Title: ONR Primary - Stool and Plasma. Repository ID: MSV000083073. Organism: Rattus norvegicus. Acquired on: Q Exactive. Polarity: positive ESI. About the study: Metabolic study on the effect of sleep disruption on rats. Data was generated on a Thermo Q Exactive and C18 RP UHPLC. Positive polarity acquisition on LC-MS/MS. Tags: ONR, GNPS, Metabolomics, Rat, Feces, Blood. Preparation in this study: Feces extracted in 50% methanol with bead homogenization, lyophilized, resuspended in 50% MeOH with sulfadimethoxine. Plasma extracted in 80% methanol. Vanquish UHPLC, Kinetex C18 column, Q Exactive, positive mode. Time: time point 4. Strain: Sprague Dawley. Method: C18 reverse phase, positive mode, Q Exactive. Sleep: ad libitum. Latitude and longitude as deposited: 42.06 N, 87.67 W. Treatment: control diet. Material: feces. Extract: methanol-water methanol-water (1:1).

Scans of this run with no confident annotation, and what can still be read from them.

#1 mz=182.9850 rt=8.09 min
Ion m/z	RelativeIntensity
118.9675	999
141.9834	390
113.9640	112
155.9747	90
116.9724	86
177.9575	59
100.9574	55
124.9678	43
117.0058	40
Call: Reads as inorganic or metal-containing ion. Confidence 0.80.

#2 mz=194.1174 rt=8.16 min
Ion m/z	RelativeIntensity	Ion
194.1175	999	precursor
135.0441	521	C8H7O2+ loss of C3H9N
58.0659	171	C3H8N+
107.0497	30	C7H7O+ loss of C4H9NO
81.0705	28	C6H9+
129.9790	27
116.1382	19
Call: Tentatively (4-carboxyphenyl)methyl-trimethylazanium, C[N+](C)(C)Cc1ccc(C(=O)O)cc1 (C11H16NO2, [M]+). Confidence 0.58.
Structure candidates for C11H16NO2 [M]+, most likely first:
(4-carboxyphenyl)methyl-trimethylazanium, C[N+](C)(C)Cc1ccc(C(=O)O)cc1 0.58
(3-carboxyphenyl)methyl-trimethylazanium, C[N+](C)(C)Cc1cccc(C(=O)O)c1 0.06
not listed 0.36

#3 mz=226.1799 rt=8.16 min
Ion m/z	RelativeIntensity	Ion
90.9771	999
81.0704	372	C6H9+
226.1794	368	precursor
173.1325	362	C13H17+ loss of 2 H2O + NH3
95.0860	356	C7H11+
107.0859	307	C8H11+
131.0854	186	C10H11+ loss of C3H13NO2
163.1480	168	C12H19+ loss of CH5NO2
93.0704	145	C7H9+
180.1746	130	C12H22N+ loss of CH2O2
Call: Ion formula C13H24NO2+; adduct and structure open. Confidence 1.00.

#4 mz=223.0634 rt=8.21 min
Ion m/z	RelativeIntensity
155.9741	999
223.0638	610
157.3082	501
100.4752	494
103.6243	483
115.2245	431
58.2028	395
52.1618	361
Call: Reads as inorganic or metal-containing ion. A better scan would help confirm this. Confidence 0.78.

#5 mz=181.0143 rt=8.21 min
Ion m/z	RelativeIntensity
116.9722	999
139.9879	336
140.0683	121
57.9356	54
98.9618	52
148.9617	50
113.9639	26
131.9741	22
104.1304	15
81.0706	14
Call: Reads as inorganic or metal-containing ion. Confidence 0.80.

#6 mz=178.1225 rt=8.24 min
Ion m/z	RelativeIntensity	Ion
178.1222	999	precursor
119.0495	544	C8H7O+ loss of C3H9N
58.0659	233	C3H8N+
91.0547	153	C7H7+ loss of C4H9NO
155.9747	152
72.9379	89
128.9510	81
55.9350	54
88.0218	44
107.0855	44	C8H11+ loss of C3H5NO
Call: C11H16NO+; most likely C11H16NO as [M]+. No structure assigned. Confidence 0.86.
Structure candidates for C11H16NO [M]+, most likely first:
(2-formylphenyl)methyl-trimethylazanium, C[N+](C)(C)Cc1ccccc1C=O 0.35
trimethyl(phenacyl)azanium, C[N+](C)(C)CC(=O)c1ccccc1 0.14
(3-formylphenyl)methyl-trimethylazanium, C[N+](C)(C)Cc1cccc(C=O)c1 0.12
(4-formylphenyl)methyl-trimethylazanium, C[N+](C)(C)Cc1ccc(C=O)cc1 0.10
not listed 0.29

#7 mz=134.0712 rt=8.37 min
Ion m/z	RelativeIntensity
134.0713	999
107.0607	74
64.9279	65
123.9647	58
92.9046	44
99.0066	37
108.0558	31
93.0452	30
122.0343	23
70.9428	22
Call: Ion formula C7H8N3+; adduct and structure open. A better scan would help confirm this.

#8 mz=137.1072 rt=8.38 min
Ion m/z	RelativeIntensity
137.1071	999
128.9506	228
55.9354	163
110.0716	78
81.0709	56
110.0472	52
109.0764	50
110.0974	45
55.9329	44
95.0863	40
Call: Tentative composition C8H13N2+. The call may need more than this one scan.

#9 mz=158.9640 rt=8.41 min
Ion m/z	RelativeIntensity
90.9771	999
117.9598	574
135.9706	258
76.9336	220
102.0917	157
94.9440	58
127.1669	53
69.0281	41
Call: Reads as inorganic or metal-containing ion. Confidence 0.80.

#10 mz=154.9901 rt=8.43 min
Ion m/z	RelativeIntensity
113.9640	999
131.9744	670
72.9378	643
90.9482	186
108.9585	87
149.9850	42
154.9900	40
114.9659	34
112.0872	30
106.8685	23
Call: Reads as inorganic or metal-containing ion. Confidence 0.80.

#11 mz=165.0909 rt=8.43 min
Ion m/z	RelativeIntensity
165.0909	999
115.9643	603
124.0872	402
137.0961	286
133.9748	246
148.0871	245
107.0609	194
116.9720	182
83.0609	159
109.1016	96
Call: Tentative composition C10H13O2+.

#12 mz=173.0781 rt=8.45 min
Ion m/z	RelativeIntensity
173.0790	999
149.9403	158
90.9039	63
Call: Reads as inorganic or metal-containing ion. A better scan would help confirm this. Confidence 0.78.

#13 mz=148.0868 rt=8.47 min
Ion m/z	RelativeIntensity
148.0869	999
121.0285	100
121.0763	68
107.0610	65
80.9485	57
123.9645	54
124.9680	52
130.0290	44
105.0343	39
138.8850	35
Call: Tentative composition C8H10N3+.

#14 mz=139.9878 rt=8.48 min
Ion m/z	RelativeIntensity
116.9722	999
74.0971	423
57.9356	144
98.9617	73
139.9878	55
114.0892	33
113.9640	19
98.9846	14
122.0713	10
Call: Reads as inorganic or metal-containing ion. Confidence 0.80.

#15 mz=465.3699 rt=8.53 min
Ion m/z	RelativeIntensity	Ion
465.3702	999	precursor
313.2503	213	C20H34NaO+
175.1093	52	C10H16NaO+
130.9332	13
84.9576	12
Call: C30H50NaO2+; most likely C30H50O2 as [M+Na]+. No structure assigned. Class: Prenol lipids. Confidence 0.72.
Structure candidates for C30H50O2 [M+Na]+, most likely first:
CC(C)=CCCC(C)=CC(O)CC(C)=CCCC1(C)C(C)CCC(=C(C)C)C1CCC=O (in silico) 0.05
CC(C)=CCCC(C)=CC(OC(C)(C)C1CC=C(C)CC1)OC(C)(C)C1CC=C(C)CC1 0.04
C=CC(C)(CCC=C(C)C)OC(C=C(C)CCC=C(C)C)OC(C)(C=C)CCC=C(C)C 0.04
not listed 0.87

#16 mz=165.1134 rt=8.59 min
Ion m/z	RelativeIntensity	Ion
115.9644	999
124.0872	723	C6H10N3+ loss of C2H3N
148.0869	494	C8H10N3+ loss of NH3
165.1136	488	precursor
116.9723	409
133.9749	409
107.0606	390	C6H7N2+ loss of C2H6N2
83.0610	309	C4H7N2+ loss of C4H6N2
59.0613	92	C2H7N2+
123.0922	86	C7H11N2+ loss of CH2N2
Call: Tentative composition C8H13N4+. Confidence 0.88.

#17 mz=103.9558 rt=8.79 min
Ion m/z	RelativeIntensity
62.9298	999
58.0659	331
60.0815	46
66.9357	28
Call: Reads as inorganic or metal-containing ion. A better scan would help confirm this. Confidence 0.76.

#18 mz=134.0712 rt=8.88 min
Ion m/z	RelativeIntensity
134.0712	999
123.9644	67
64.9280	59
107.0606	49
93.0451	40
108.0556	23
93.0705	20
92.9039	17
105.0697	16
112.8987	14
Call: Ion formula C7H8N3+; adduct and structure open. A better scan would help confirm this.

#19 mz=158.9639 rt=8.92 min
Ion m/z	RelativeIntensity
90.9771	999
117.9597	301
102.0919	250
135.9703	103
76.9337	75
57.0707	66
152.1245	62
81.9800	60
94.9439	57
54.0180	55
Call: Reads as inorganic or metal-containing ion. Confidence 0.80.

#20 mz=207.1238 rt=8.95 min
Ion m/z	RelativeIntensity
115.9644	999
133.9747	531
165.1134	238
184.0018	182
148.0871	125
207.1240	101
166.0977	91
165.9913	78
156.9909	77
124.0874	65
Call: Ion formula C10H15N4O+; adduct and structure open. This ion alone may not settle the call. Some main peaks are unassigned, so the spectrum may be mixed.

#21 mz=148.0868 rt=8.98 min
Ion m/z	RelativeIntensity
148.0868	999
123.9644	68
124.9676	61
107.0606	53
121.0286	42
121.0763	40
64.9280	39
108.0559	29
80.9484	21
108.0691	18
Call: Tentative composition C8H10N3+.

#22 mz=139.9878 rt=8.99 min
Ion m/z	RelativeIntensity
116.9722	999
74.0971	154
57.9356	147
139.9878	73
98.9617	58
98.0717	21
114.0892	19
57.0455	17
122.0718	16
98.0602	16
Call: Likely nickel adduct ion: NiC4H6N2+. Confidence 0.60.

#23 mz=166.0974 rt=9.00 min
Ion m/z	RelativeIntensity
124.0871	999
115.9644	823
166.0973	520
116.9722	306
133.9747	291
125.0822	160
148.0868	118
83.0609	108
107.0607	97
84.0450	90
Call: Ion formula C8H12N3O+; adduct and structure open. A better scan would help confirm this.

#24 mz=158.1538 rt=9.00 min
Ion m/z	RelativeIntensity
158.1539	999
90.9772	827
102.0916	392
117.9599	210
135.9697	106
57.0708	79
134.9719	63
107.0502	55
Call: C9H20NO+; most likely C9H19NO as [M+H]+. No structure assigned.

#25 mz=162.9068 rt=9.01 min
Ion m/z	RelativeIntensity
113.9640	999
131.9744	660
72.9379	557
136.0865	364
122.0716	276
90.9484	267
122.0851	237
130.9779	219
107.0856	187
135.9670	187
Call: Reads as inorganic or metal-containing ion. Confidence 0.80.

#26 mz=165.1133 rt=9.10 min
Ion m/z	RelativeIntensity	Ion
124.0870	999	C6H10N3+ loss of C2H3N
165.1136	656	precursor
115.9644	643
148.0868	408	C8H10N3+ loss of NH3
83.0610	280	C4H7N2+ loss of C4H6N2
133.9746	255
107.0609	242	C6H7N2+ loss of C2H6N2
116.9723	237
125.0714	92
84.0449	86
Call: Tentative composition C8H13N4+. Confidence 0.88.

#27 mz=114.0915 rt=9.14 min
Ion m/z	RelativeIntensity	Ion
114.0917	999	precursor
72.9378	62
79.0549	59	C6H7+ loss of H2O + NH3
96.0814	56	C6H10N+ loss of H2O
69.0705	50	C5H9+ loss of CH3NO
72.0813	44	C4H10N+ loss of C2H2O
59.0612	36
90.9482	34
73.0767	33
58.0656	28	C3H8N+ loss of C3H4O
Call: Tentatively Caprolactam, OC1=NCCCCC1 (C6H11NO, [M+H]+). Confidence 0.51.
Structure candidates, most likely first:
Caprolactam, OC1=NCCCCC1 as [M+H]+ 0.51
Aminocaproic acid, NCCCCCC(=O)O as [M+H-H2O]+ 0.06
not listed 0.43

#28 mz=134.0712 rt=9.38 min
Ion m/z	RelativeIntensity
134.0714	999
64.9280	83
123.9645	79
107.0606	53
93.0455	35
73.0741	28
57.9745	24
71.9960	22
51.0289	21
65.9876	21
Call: Ion formula C7H8N3+; adduct and structure open.

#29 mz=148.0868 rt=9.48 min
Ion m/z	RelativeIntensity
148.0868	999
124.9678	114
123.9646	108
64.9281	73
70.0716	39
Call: Tentative composition C8H10N3+. A better scan would help confirm this.

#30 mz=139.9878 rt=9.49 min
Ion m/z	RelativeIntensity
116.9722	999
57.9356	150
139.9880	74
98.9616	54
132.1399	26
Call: Reads as inorganic or metal-containing ion. Confidence 0.80.
